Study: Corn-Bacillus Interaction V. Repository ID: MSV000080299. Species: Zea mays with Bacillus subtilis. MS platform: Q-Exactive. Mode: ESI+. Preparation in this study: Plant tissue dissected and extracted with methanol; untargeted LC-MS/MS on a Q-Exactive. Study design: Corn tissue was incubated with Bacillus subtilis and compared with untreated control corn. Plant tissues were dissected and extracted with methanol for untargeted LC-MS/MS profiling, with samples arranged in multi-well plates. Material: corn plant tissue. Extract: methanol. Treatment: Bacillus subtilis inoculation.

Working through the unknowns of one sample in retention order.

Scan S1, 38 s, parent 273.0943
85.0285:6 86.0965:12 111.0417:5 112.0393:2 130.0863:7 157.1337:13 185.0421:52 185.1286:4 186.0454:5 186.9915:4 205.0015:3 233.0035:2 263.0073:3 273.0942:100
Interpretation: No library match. Formula: undetermined. Small ions: 130.0863 C6H12NO2+, 86.0965 C5H12N+, 85.0285 C4H5O2+.

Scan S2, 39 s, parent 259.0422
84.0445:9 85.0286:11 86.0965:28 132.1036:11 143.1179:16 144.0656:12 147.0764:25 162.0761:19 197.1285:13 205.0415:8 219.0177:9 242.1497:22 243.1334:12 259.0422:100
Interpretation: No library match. Formula: undetermined. Small ions: 85.0286 C4H5O2+, 84.0445 C4H6NO+.

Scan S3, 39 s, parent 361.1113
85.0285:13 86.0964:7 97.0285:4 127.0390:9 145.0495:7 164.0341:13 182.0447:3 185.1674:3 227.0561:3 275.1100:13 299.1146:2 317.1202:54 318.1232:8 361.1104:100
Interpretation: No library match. Formula: undetermined. Neutral losses: CO2 to 317.1202, C3H2O3 to 275.1100. Small ions: 127.0390 C6H7O3+, 97.0285 C5H5O2+, 86.0964 C5H12N+, 85.0285 C4H5O2+.

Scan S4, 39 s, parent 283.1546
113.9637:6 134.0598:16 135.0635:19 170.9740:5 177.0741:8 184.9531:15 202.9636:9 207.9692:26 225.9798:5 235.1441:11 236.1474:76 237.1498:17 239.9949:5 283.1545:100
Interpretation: Tentative composition C15H23O5+. This scan alone may not settle the call.

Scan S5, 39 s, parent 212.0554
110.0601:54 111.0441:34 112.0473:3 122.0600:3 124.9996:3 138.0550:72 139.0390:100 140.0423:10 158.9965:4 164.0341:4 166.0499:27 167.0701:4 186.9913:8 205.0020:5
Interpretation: [M+H]+ of C9H9NO5, probably DIMBOA, COc1ccc2c(c1)OC(O)C(=O)N2O. Estimated probability 0.74.
Peak formulas, by exact mass: 166.0499 C8H8NO3+ loss of CH2O2; 139.0390 C7H7O3+ loss of C2H3NO2; 138.0550 C7H8NO2+ loss of C2H2O3; 111.0441 C6H7O2+; 110.0601 C6H8NO+
Chance of each structure for C9H9NO5 [M+H]+: DIMBOA, COc1ccc2c(c1)OC(O)C(=O)N2O: 0.74; 2,5-dihydroxy-7-methoxy-4H-1,4-benzoxazin-3-one, COc1cc(O)c2c(c1)OC(O)C(=O)N2: 0.03; none of these: 0.23

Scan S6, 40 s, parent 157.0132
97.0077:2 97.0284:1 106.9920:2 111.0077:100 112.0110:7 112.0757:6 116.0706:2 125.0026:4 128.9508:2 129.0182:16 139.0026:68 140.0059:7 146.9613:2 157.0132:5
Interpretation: [M+H-H2O]+ of C6H6O6; a weak lead is Aconitic acid, O=C(O)C=C(CC(=O)O)C(=O)O or something close to it. Estimated probability 0.52.
Peak formulas, by exact mass: 157.0132 C6H5O5+ (precursor); 129.0182 C5H5O4+ loss of CO; 111.0077 C5H3O3+ loss of CH2O2
Chance of each structure: Citric acid, O=C(O)CC(O)(CC(=O)O)C(=O)O as [M+H-2H2O]+: 0.30; Aconitic acid, O=C(O)C=C(CC(=O)O)C(=O)O as [M+H-H2O]+: 0.19; 3,4-dihydroxyhexa-2,4-dienedioic acid, O=C(O)C=C(O)C(O)=CC(=O)O as [M+H-H2O]+: 0.03; none of these: 0.48

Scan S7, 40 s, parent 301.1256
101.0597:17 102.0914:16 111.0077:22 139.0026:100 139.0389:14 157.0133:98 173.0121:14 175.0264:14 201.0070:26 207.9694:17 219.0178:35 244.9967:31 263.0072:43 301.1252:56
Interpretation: Tentative composition C12H22NaO7+. This ion alone may not settle the call. Estimated probability 0.89.
Peak formulas, by exact mass: 301.1252 C12H22NaO7+ (precursor); 157.0133 C6H5O5+; 139.0389 C7H7O3+; 111.0077 C5H3O3+; 101.0597 C5H9O2+

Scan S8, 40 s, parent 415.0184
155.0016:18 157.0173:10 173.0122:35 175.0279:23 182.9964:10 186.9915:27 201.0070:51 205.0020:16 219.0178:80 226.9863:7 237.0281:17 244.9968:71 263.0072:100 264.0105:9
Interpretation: Likely metal adduct ion. Estimated probability 0.69.

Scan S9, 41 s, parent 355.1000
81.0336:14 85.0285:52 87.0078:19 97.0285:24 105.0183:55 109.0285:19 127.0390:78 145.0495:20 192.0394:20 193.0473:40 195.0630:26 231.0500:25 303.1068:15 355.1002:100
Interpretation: Ion C14H20NaO9+, likely [M+Na]+ of C14H20O9; structure open. Estimated probability 0.89.
Peak formulas, by exact mass: 355.1002 C14H20NaO9+ (precursor); 303.1068 C13H19O8+ loss of CHNaO; 231.0500 C9H11O7+; 195.0630 C8H12NaO4+; 193.0473 C8H10NaO4+; 192.0394 C8H9NaO4+•; 145.0495 C6H9O4+; 127.0390 C6H7O3+; 109.0285 C6H5O2+; 105.0183 C3H5O4+; 97.0285 C5H5O2+; 87.0078 C3H3O3+; 85.0285 C4H5O2+; 81.0336 C5H5O+
Chance of each structure for C14H20O9 [M+Na]+: Koaburaside, COc1cc(OC2OC(CO)C(O)C(O)C2O)cc(OC)c1O: 0.07; Leonuriside A, COc1cc(O)cc(OC)c1OC1OC(CO)C(O)C(O)C1O: 0.04; none of these: 0.89

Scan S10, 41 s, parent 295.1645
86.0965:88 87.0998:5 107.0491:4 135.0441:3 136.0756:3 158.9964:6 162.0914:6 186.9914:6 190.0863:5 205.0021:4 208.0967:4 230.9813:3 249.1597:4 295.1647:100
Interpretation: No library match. Tentative formulas, best first: C15H23N2O4+ 0.25. Small ions: 86.0965 C5H12N+.

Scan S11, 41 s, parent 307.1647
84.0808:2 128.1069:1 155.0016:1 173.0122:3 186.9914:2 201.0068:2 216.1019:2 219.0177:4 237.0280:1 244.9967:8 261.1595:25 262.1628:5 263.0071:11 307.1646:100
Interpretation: Reads as calcium adduct ion (CaC10H27N4O4+). Estimated probability 0.60.

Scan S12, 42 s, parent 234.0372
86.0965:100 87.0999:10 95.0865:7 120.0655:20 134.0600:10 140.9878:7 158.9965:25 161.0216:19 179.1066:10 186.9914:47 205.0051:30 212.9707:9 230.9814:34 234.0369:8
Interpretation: Composition C9H9NNaO5+; not identified further. This ion alone may not settle the call. Some main peaks are unassigned, so the spectrum may be mixed.

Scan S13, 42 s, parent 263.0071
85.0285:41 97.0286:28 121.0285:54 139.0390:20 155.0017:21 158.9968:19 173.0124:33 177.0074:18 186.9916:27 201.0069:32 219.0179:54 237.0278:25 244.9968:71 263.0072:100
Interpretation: Reads as iron adduct ion (FeC5H11N4O5+). This scan alone may not settle the call. Estimated probability 0.81.

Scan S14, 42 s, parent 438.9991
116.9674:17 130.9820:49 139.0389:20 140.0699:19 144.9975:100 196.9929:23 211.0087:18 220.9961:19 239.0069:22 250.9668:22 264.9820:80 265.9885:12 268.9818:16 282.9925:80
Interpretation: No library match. Formula: undetermined.

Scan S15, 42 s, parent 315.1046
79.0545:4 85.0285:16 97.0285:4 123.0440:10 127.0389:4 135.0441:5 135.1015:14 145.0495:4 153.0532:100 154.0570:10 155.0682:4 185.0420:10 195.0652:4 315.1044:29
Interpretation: Tentative composition C12H20NaO8+. This scan alone may not settle the call. Estimated probability 0.66.
Peak formulas, by exact mass: 315.1044 C12H20NaO8+ (precursor); 195.0652 C10H11O4+; 185.0420 C6H10NaO5+; 153.0532 C6H10NaO3+; 145.0495 C6H9O4+; 135.1015 C6H15O3+; 135.0441 C8H7O2+; 127.0389 C6H7O3+; 123.0440 C7H7O2+; 85.0285 C4H5O2+; 79.0545 C6H7+

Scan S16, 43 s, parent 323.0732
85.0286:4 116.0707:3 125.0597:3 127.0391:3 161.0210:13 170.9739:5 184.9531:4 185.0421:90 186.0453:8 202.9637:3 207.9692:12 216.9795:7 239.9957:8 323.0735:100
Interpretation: Ion C13H16NaO8+, likely [M+Na]+ of C13H16O8; structure open. Estimated probability 0.73.
Peak formulas, by exact mass: 323.0735 C13H16NaO8+ (precursor); 185.0421 C6H10NaO5+; 161.0210 C7H6NaO3+; 85.0286 C4H5O2+

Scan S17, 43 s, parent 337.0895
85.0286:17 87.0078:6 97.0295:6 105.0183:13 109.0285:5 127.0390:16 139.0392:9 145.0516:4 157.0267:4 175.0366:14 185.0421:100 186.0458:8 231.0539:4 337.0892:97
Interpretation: Ion C14H18NaO8+, likely [M+Na]+ of C14H18O8; structure open. Estimated probability 0.82.
Peak formulas, by exact mass: 337.0892 C14H18NaO8+ (precursor); 185.0421 C6H10NaO5+; 175.0366 C8H8NaO3+; 139.0392 C7H7O3+; 127.0390 C6H7O3+; 109.0285 C6H5O2+; 105.0183 C3H5O4+; 87.0078 C3H3O3+; 85.0286 C4H5O2+

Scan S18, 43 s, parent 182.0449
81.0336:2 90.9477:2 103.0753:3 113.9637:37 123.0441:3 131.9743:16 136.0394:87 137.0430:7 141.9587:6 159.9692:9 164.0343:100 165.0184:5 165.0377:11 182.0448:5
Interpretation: [M+H]+ of C8H7NO4; probably DIBOA, O=C1C(O)Oc2ccccc2N1O or a near isomer. Estimated probability 0.76.
Peak formulas, by exact mass: 182.0448 C8H8NO4+ (precursor); 165.0184 C8H5O4+ loss of NH3; 164.0343 C8H6NO3+ loss of H2O; 136.0394 C7H6NO2+ loss of CH2O2
Chance of each structure for C8H7NO4 [M+H]+: DIBOA, O=C1C(O)Oc2ccccc2N1O: 0.47; O=C1Nc2ccc(O)cc2OC1O: 0.04; none of these: 0.49

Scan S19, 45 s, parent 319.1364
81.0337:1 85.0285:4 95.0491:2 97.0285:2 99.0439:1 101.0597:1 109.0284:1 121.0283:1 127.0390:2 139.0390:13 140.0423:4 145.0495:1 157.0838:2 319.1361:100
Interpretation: Ion C12H24NaO8+, likely [M+Na]+ of C12H24O8; structure open. Estimated probability 0.88.
Peak formulas, by exact mass: 319.1361 C12H24NaO8+ (precursor); 157.0838 C6H14NaO3+; 145.0495 C6H9O4+; 139.0390 C7H7O3+; 127.0390 C6H7O3+; 121.0283 C7H5O2+; 109.0284 C6H5O2+; 101.0597 C5H9O2+; 99.0439 C5H7O2+; 97.0285 C5H5O2+; 95.0491 C6H7O+; 85.0285 C4H5O2+; 81.0337 C5H5O+

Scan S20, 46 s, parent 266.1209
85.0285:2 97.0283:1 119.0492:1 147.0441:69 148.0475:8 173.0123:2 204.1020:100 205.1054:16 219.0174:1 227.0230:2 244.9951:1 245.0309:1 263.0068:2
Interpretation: Ion C14H20NO2S+, likely [M]+ of C14H20NO2S; structure open. Estimated probability 0.87.
Peak formulas, by exact mass: 204.1020 C12H14NO2+ loss of C2H6S; 147.0441 C9H7O2+
Chance of each structure for C14H20NO2S [M]+: C[S+](C)CCCNC(=O)C=Cc1ccc(O)cc1 (in silico): 0.24; none of these: 0.76

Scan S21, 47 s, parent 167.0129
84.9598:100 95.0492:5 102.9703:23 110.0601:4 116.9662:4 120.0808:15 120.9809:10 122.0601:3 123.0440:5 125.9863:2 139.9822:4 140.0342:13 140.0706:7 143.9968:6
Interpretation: Reads as calcium adduct ion (CaC5H7N2O2+). Estimated probability 0.86.

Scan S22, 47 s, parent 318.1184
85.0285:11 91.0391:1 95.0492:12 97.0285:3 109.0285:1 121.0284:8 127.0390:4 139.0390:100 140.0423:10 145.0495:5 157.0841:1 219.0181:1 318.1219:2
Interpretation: [M+NH4]+ of C13H16O8; a weak lead is Benzoic acid + 1O, O-Hex, O=C(O)c1ccc(OC2OC(CO)C(O)C(O)C2O)cc1 or something close to it. Likely class: Organooxygen compounds. Estimated probability 0.62.
Peak formulas, by exact mass: 318.1219 C13H20NO8+ (precursor); 145.0495 C6H9O4+; 139.0390 C7H7O3+; 127.0390 C6H7O3+; 121.0284 C7H5O2+; 95.0492 C6H7O+; 85.0285 C4H5O2+
Chance of each structure for C13H16O8 [M+NH4]+: Benzoic acid + 1O, O-Hex, O=C(O)c1ccc(OC2OC(CO)C(O)C(O)C2O)cc1: 0.14; glucosyl salicylate, O=C(OC1OC(CO)C(O)C(O)C1O)c1ccccc1O: 0.04; 1-(4-Hydroxybenzoyl)glucose, O=C(OC1OC(CO)C(O)C(O)C1O)c1ccc(O)cc1: 0.04; none of these: 0.78

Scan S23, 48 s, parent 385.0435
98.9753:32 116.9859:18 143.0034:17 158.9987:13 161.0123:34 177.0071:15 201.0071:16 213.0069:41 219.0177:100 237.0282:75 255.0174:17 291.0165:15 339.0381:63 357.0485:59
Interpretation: Likely metal adduct ion. Estimated probability 0.56.

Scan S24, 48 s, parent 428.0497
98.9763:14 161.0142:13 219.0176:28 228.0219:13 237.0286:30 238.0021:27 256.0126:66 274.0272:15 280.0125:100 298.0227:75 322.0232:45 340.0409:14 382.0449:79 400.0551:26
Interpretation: Likely metal adduct ion. Estimated probability 0.63.

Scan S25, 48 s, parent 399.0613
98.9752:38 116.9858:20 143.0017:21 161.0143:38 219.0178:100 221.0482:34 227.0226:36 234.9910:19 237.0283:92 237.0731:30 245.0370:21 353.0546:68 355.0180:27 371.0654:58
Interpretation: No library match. Formula: undetermined. Neutral losses: CO to 371.0654, CH2O2 to 353.0546.

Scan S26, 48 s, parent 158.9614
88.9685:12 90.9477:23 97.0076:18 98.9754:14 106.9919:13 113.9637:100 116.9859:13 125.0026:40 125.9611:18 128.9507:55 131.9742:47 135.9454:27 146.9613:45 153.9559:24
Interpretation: Likely inorganic or metal-containing ion. Estimated probability 0.80.

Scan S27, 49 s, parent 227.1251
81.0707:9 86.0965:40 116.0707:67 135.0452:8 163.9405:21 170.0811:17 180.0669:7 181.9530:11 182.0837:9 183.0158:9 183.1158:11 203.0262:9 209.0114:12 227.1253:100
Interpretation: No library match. Formula: undetermined. Small ions: 86.0965 C5H12N+.

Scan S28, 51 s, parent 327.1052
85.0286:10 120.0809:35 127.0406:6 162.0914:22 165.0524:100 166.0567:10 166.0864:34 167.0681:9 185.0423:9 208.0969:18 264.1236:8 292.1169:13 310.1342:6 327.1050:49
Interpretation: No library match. Formula: undetermined. Neutral losses: C6H10O5 to 165.0524. Small ions: 120.0809 C8H10N+, 85.0286 C4H5O2+.

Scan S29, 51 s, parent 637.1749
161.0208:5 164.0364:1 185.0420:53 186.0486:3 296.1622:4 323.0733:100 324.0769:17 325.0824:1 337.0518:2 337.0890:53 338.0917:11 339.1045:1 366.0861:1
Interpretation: Ion C27H34NaO16+, likely [M+Na]+ of C27H34O16; structure open. Estimated probability 0.83.
Peak formulas, by exact mass: 337.0890 C14H18NaO8+; 323.0733 C13H16NaO8+; 185.0420 C6H10NaO5+; 161.0208 C7H6NaO3+
